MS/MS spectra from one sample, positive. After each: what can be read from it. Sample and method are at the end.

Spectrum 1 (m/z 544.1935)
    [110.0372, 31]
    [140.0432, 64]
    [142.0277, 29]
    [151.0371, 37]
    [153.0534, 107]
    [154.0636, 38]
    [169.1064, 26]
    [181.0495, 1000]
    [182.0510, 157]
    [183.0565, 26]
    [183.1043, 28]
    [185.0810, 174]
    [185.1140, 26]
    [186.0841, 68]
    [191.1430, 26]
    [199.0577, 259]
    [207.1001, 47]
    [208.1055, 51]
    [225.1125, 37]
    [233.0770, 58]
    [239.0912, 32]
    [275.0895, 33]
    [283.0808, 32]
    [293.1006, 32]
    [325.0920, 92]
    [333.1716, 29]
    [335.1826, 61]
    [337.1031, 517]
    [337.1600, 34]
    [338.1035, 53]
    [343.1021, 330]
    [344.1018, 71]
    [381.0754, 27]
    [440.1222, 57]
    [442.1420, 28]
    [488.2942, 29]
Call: Tentatively COc1cc(C(=O)OCC2OC(Oc3cc(OC)c(OC)c(OC)c3)C(O)C(O)C2O)cc(OC)c1O or a related isomer (C24H30O13, [M+NH4]+). Confidence 0.52. Retention 3.2 min.
Ranked candidates for C24H30O13 [M+NH4]+: COc1cc(C(=O)OCC2OC(Oc3cc(OC)c(OC)c(OC)c3)C(O)C(O)C2O)cc(OC)c1O 0.20; COc1cc(C(=O)OCC2OC(Oc3c(OC)cc(CO)cc3OC)C(O)C(O)C2O)cc(OC)c1O (in silico) 0.06; not listed 0.74
Fragment ions: 343.1021: C15H19O9+; 335.1826: C19H27O5+; 325.0920: C15H17O8+; 233.0770: C13H13O4+; 207.1001: C12H15O3+; 199.0577: C9H11O5+; 185.0810: C9H13O4+; 181.0495: C9H9O4+; 153.0534: C8H9O3+

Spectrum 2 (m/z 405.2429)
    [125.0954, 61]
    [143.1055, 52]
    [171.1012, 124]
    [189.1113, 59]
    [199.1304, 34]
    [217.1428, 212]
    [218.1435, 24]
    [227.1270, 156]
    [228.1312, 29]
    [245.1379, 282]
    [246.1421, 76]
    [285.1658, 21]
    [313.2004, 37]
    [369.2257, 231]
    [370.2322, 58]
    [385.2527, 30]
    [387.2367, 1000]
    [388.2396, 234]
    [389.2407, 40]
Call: Ion formula probably C20H37O8+. Retention 4.1 min.
Fragment ions: 387.2367: C20H35O7+; 369.2257: C20H33O6+; 245.1379: C12H21O5+; 227.1270: C12H19O4+; 217.1428: C11H21O4+; 189.1113: C9H17O4+; 171.1012: C9H15O3+; 143.1055: C8H15O2+; 125.0954: C8H13O+

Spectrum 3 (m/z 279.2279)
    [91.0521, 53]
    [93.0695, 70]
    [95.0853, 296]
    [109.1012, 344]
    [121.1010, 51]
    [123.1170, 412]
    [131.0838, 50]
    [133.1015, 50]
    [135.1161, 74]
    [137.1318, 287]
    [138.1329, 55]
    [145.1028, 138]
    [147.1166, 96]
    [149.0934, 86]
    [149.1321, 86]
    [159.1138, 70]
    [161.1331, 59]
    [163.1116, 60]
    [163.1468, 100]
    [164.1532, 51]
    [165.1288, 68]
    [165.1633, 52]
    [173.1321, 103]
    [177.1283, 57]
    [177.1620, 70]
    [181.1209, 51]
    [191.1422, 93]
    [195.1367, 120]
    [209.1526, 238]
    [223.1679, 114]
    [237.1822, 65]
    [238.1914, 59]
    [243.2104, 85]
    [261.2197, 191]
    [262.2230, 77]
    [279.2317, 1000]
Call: Ion formula probably C18H31O2+. Confidence 0.80. Retention 5.9 min.
Fragment ions: 279.2317: precursor; 261.2197: C18H29O+; 243.2104: C18H27+; 237.1822: C15H25O2+; 223.1679: C14H23O2+; 209.1526: C13H21O2+; 195.1367: C12H19O2+; 191.1422: C13H19O+; 181.1209: C11H17O2+; 177.1620: C13H21+; 177.1283: C12H17O+; 165.1633: C12H21+; 163.1468: C12H19+; 163.1116: C11H15O+; 161.1331: C12H17+; 149.1321: C11H17+; 149.0934: C10H13O+; 147.1166: C11H15+; 137.1318: C10H17+; 135.1161: C10H15+; 133.1015: C10H13+; 131.0838: C10H11+; 123.1170: C9H15+; 121.1010: C9H13+; 109.1012: C8H13+; 95.0853: C7H11+; 93.0695: C7H9+; 91.0521: C7H7+

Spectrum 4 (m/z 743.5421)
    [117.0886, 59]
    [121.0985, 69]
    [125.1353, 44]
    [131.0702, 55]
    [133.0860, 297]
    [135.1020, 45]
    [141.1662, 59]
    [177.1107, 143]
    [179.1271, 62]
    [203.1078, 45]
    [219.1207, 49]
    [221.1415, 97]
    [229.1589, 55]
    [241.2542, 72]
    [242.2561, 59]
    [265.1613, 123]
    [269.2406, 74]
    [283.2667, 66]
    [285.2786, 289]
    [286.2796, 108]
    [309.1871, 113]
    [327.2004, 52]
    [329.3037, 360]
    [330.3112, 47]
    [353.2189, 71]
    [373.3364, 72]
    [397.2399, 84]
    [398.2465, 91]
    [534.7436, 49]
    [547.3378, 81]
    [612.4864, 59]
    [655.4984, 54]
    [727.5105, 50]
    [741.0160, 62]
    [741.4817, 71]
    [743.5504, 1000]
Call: Ion formula probably C38H79O13+. This ion alone may not settle the call. Confidence 0.62. Retention 7.2 min.
Fragment ions: 743.5504: precursor; 727.5105: C37H75O13+; 655.4984: C34H71O11+; 397.2399: C18H37O9+; 353.2189: C16H33O8+; 329.3037: C20H41O3+; 327.2004: C14H31O8+; 309.1871: C14H29O7+; 285.2786: C18H37O2+; 265.1613: C12H25O6+; 229.1589: C16H21O+; 219.1207: C10H19O5+; 203.1078: C13H15O2+; 179.1271: C8H19O4+; 177.1107: C8H17O4+; 135.1020: C6H15O3+; 133.0860: C6H13O3+; 131.0702: C6H11O3+; 117.0886: C6H13O2+

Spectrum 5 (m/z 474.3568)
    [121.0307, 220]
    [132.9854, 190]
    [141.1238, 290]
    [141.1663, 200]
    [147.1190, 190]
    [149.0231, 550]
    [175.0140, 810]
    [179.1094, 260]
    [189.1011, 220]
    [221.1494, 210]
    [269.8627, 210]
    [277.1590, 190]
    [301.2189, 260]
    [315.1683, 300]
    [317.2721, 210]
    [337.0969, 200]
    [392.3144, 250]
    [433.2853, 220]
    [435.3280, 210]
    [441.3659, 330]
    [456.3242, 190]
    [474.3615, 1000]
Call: Ion formula probably C29H48NO4+. This ion alone may not settle the call. Retention 9.0 min.

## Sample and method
Species: Homo sapiens
Acquired on: maXis
Sample: material: skin swab
Dataset: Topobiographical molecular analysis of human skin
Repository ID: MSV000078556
